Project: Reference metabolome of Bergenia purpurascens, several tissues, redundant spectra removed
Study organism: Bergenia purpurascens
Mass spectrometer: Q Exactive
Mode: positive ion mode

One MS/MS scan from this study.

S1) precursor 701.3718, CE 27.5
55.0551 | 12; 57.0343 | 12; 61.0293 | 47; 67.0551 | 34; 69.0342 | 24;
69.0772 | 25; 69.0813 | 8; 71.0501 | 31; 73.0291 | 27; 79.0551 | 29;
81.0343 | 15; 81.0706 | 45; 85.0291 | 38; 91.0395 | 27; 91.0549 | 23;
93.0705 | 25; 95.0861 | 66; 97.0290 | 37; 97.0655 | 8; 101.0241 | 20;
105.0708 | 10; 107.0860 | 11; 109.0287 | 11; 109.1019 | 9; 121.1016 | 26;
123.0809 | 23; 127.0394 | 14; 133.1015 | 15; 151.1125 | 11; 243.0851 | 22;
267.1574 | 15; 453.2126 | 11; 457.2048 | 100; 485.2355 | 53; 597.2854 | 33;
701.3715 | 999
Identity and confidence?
Small ions: 133.1015 C10H13+, 127.0394 C6H7O3+, 123.0809 C8H11O+, 121.1016 C9H13+, 109.0287 C6H5O2+, 107.0860 C8H11+, 97.0290 C5H5O2+, 95.0861 C7H11+, 93.0705 C7H9+, 91.0395 C3H7O3+. No confident formula. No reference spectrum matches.
